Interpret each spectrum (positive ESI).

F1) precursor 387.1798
# strong (> 33 %)
286.0834 [C16H14O5+•], 287.0913 [C16H15O5+ (loss of C6H12O)], 324.1356 [C20H20O4+•], 355.1543 [C21H23O5+ (loss of CH4O)]
# medium (8–33 %)
227.0704 [C14H11O3+ (loss of C8H16O3)], 285.0756 [C16H13O5+ (loss of C6H14O)], 317.1016 [C17H17O6+ (loss of C5H10)], 325.1425 [C20H21O4+ (loss of C2H6O2)], 340.1308 [C20H20O5+•], 356.1620 [C21H24O5+•], 372.1567 [C21H24O6+•], 387.1789 [precursor]
# weak (≤ 8 %)
215.1898, 233.1181 [C14H17O3+ (loss of C8H10O3)], 234.1241, 235.1324, 255.0643, 256.0735, 257.0795, 259.0962 [C15H15O4+ (loss of C7H12O2)], 269.0798, 270.0890, 271.0599, 272.0683, 288.0990, 298.0832, 299.0911, 300.0988, 301.1069 [C17H17O5+ (loss of C5H10O)], 302.0779, 315.0854 [C17H15O6+ (loss of C5H12)], 316.0933, 325.1046, 326.1495, 329.1738, 357.1702 [C21H25O5+ (loss of CH2O)]
Identity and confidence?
Tentatively (+)Gomisin-M2, COc1cc2c(c(OC)c1OC)-c1c(cc3c(c1O)OCO3)CC(C)C(C)C2 or a related isomer (C22H26O6, [M+H]+). Likely class: Tannins. Estimated probability 0.52.
Chance of each structure for C22H26O6 [M+H]+: 0.23 (+)Gomisin-M2, COc1cc2c(c(OC)c1OC)-c1c(cc3c(c1O)OCO3)CC(C)C(C)C2; 0.14 Schisanhenol B, COc1cc2c(c(O)c1OC)-c1c(cc3c(c1OC)OCO3)CC(C)C(C)C2; 0.63 other

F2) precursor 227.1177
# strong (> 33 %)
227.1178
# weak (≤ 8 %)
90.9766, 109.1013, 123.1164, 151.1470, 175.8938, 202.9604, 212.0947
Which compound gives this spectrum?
Ion formula C14H15N2O+; adduct and structure open. A better scan would help confirm this.

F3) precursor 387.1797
# strong (> 33 %)
286.0835 [C16H14O5+•], 287.0916 [C16H15O5+ (loss of C6H12O)], 324.1357 [C20H20O4+•], 355.1534 [C21H23O5+ (loss of CH4O)]
# medium (8–33 %)
135.0440 [C8H7O2+], 149.0596 [C9H9O2+], 151.0389 [C8H7O3+], 163.0754 [C10H11O2+], 166.0621, 169.0858 [C9H13O3+], 171.0800 [C12H11O+], 181.0858 [C10H13O3+], 195.1012 [C11H15O3+ (loss of C11H12O3)], 197.0801 [C10H13O4+ (loss of C12H14O2)], 201.0905 [C13H13O2+ (loss of C9H14O4)], 209.1169 [C12H17O3+ (loss of C10H10O3)], 219.1014 [C13H15O3+ (loss of C9H12O3)], 227.0703 [C14H11O3+ (loss of C8H16O3)], 285.0756 [C16H13O5+ (loss of C6H14O)], 302.0777, 317.1018 [C17H17O6+ (loss of C5H10)], 325.1431 [C20H21O4+ (loss of C2H6O2)], 326.1518 [C20H22O4+•], 340.1295, 356.1618 [C21H24O5+•], 372.1573 [C21H24O6+•], 387.1784 [precursor]
# weak (≤ 8 %)
149.0230, 154.0623, 216.1140, 233.1169, 234.1250, 256.0735, 259.0947, 271.0609 [C15H11O5+ (loss of C7H16O)], 315.0870
Identity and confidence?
Tentatively (+)Gomisin-M2, COc1cc2c(c(OC)c1OC)-c1c(cc3c(c1O)OCO3)CC(C)C(C)C2 or a related isomer (C22H26O6, [M+H]+). Likely class: Tannins. Estimated probability 0.52.
Chance of each structure for C22H26O6 [M+H]+: 0.23 (+)Gomisin-M2, COc1cc2c(c(OC)c1OC)-c1c(cc3c(c1O)OCO3)CC(C)C(C)C2; 0.14 Schisanhenol B, COc1cc2c(c(O)c1OC)-c1c(cc3c(c1OC)OCO3)CC(C)C(C)C2; 0.63 other

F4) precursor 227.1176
# strong (> 33 %)
227.1178 [precursor]
# medium (8–33 %)
212.0946 [C13H12N2O+•]
# weak (≤ 8 %)
95.0857 [C7H11+ (loss of C7H4N2O)], 109.1010, 219.9937
Identity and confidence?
Tentative composition C14H15N2O+. Estimated probability 0.80.

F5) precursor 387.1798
# strong (> 33 %)
135.0441 [C8H7O2+], 271.0606 [C15H11O5+ (loss of C7H16O)], 286.0836 [C16H14O5+•], 287.0914 [C16H15O5+ (loss of C6H12O)], 324.1358 [C20H20O4+•]
# medium (8–33 %)
123.0436 [C7H7O2+], 138.0675 [C8H10O2+•], 143.0860 [C11H11+], 149.0599 [C9H9O2+], 151.0388 [C8H7O3+], 154.0623 [C8H10O3+•], 166.0633 [C9H10O3+•], 169.0858 [C9H13O3+], 171.0804 [C12H11O+], 180.0780 [C10H12O3+•], 181.0856 [C10H13O3+], 195.1015 [C11H15O3+ (loss of C11H12O3)], 201.0907 [C13H13O2+ (loss of C9H14O4)], 219.1010 [C13H15O3+ (loss of C9H12O3)], 227.0696 [C14H11O3+ (loss of C8H16O3)], 255.0643 [C15H11O4+ (loss of C7H16O2)], 256.0722 [C15H12O4+•], 285.0763 [C16H13O5+ (loss of C6H14O)], 325.1066 [C19H17O5+ (loss of C3H10O)], 340.1313 [C20H20O5+•]
# weak (≤ 8 %)
93.0333 [C6H5O+], 149.0239 [C8H5O3+], 163.0751 [C10H11O2+], 209.1165 [C12H17O3+ (loss of C10H10O3)], 257.0796, 259.0965 [C15H15O4+ (loss of C7H12O2)], 272.0686, 299.0915 [C17H15O5+ (loss of C5H12O)], 315.0861 [C17H15O6+ (loss of C5H12)], 355.1546 [C21H23O5+ (loss of CH4O)], 372.1557
Annotation?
Likely formula C22H26O6 ([M+H]+, ion C22H27O6+). Estimated probability 0.81.
Chance of each structure for C22H26O6 [M+H]+: 0.11 COc1cc(C2OC(c3ccc4c(c3)OCO4)C(C)C2C)cc(OC)c1OC; 0.04 (+)Gomisin-M2, COc1cc2c(c(OC)c1OC)-c1c(cc3c(c1O)OCO3)CC(C)C(C)C2; 0.85 other

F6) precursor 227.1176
# strong (> 33 %)
227.1178 [precursor]
# weak (≤ 8 %)
124.9049, 212.0953 [C13H12N2O+•], 221.9578
What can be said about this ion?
Ion formula C14H15N2O+; adduct and structure open. A better scan would help confirm this. Estimated probability 0.98.

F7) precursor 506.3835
# strong (> 33 %)
435.3242, 453.3369 [C30H45O3+ (loss of 2 H2O + NH3)]
# medium (8–33 %)
95.0854 [C7H11+], 109.1013 [C8H13+], 121.1011 [C9H13+], 138.9955, 142.0558, 153.8353, 173.9193, 184.0194, 195.1389 [C12H19O2+], 239.1790 [C18H23+], 324.7611, 471.3452
Which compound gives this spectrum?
Tentative composition C30H52NO5+. Estimated probability 0.74.

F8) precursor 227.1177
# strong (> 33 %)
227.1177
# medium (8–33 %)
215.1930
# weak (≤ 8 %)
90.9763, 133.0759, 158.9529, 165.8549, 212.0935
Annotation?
Ion formula C14H15N2O+; adduct and structure open. A better scan would help confirm this.

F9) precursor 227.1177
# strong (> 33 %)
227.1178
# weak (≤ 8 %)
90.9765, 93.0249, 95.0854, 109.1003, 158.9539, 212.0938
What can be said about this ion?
Tentative composition C14H15N2O+.

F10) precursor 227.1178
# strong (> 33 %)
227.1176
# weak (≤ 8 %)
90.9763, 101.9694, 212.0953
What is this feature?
Ion formula C14H15N2O+; adduct and structure open. A better scan would help confirm this.

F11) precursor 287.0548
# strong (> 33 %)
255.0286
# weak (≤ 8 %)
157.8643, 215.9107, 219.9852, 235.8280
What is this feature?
Tentative composition C15H11O6+. Estimated probability 0.81.
Chance of each structure for C15H10O6 [M+H]+: 0.12 2-hydroxyvertixanthone, COC(=O)c1c(O)ccc2oc3cccc(O)c3c(=O)c12; 0.88 other

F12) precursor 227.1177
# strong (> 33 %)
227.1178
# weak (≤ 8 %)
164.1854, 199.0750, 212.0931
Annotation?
Ion formula C14H15N2O+; adduct and structure open. A better scan would help confirm this.

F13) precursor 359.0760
# strong (> 33 %)
52.0338, 142.0780 [C11H10+•], 168.9104, 217.0856, 242.0583 [C14H10O4+•], 243.0650 [C14H11O4+ (loss of C4H4O4)], 253.0495 [C15H9O4+ (loss of C3H6O4)], 255.0651 [C15H11O4+ (loss of C3H4O4)], 270.0533 [C15H10O5+•], 285.0745
Best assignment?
Likely Psoromic acid, COc1cc(C(=O)O)c2c(c1C)OC(=O)c1c(C)cc(O)c(C=O)c1O2 (C18H14O8, [M+H]+). Estimated probability 0.75.
Chance of each structure for C18H14O8 [M+H]+: 0.75 Psoromic acid, COc1cc(C(=O)O)c2c(c1C)OC(=O)c1c(C)cc(O)c(C=O)c1O2; 0.25 other

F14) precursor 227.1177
# strong (> 33 %)
227.1179 [precursor]
# medium (8–33 %)
212.0946 [C13H12N2O+•], 215.1910
# weak (≤ 8 %)
55.9894
Identity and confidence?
Tentative composition C14H15N2O+. Estimated probability 0.59.

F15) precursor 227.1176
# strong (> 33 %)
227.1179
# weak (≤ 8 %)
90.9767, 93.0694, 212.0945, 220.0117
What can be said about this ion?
Tentative composition C14H15N2O+.

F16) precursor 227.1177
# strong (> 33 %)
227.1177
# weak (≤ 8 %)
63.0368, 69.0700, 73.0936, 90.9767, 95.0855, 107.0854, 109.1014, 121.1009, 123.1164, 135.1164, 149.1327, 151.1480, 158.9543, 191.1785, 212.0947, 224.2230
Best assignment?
Ion formula C14H15N2O+; adduct and structure open. A better scan would help confirm this.
